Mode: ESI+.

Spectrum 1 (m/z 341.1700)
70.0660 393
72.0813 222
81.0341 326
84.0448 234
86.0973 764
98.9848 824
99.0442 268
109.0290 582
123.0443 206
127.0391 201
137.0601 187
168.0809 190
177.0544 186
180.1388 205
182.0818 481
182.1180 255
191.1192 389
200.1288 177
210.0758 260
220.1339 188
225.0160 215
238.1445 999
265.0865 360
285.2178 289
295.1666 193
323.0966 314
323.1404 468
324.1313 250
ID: Best ion formula, uncertain: C16H25N2O6+. Confidence 0.89. RT 9.2 min.
Annotated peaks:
  70.0660: C4H8N+
  72.0813: C4H10N+
  81.0341: C5H5O+
  84.0448: C4H6NO+
  86.0973: C5H12N+
  99.0442: C5H7O2+
  109.0290: C6H5O2+
  123.0443: C7H7O2+
  127.0391: C6H7O3+
  137.0601: C8H9O2+
  168.0809: C12H10N+ loss of C4H15NO6
  177.0544: C10H9O3+ loss of C6H16N2O3
  180.1388: C11H18NO+ loss of C5H7NO5
  182.0818: C9H12NO3+ loss of C7H13NO3
  182.1180: C10H16NO2+ loss of C6H9NO4
  191.1192: C11H15N2O+ loss of C5H10O5
  200.1288: C10H18NO3+ loss of C6H7NO3
  220.1339: C13H18NO2+ loss of C3H7NO4
  238.1445: C13H20NO3+ loss of C3H5NO3
  295.1666: C15H23N2O4+ loss of CH2O2

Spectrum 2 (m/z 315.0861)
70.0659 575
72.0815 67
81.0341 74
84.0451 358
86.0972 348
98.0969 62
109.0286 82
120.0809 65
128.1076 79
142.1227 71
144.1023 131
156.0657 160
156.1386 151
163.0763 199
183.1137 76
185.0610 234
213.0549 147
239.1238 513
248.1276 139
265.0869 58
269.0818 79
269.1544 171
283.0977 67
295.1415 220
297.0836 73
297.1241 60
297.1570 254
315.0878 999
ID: Losses from the precursor: CH2O2 to 269.0818. Low-mass fragments fit 156.0657 C7H10NO3+, 144.1023 C7H14NO2+, 128.1076 C7H14NO+, 120.0809 C8H10N+, 109.0286 C6H5O2+, 98.0969 C6H12N+, 86.0972 C5H12N+, 84.0451 C4H6NO+, 81.0341 C5H5O+, 72.0815 C4H10N+, 70.0659 C4H8N+. Possible markers: 86.0972 (leucine or isoleucine immonium), 84.0451 (glutamate or glutamine fragment), 70.0659 (proline immonium). RT 9.2 min.

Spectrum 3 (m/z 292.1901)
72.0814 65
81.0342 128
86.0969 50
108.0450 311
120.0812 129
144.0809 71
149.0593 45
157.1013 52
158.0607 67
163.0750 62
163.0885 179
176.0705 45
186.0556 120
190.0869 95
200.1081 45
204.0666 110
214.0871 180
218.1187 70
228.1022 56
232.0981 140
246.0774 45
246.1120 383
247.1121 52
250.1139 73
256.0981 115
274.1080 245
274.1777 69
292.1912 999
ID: Best ion formula, uncertain: C17H26NO3+. RT 9.2 min.

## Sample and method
Source given for the study: cereal vinegar sediment (food)
Instrument: Q Exactive HF-X
Study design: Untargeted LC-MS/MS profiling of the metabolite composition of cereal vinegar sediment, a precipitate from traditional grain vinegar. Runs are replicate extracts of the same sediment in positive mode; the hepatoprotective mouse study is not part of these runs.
Extract: 80% methanol
Method: positive mode, HSS T3, Q Exactive HF-X
Material: cereal vinegar sediment
Data set: LC-MS raw data for cereal vinegar sediments
Tags: cereal vinegar sediment, LC-MS
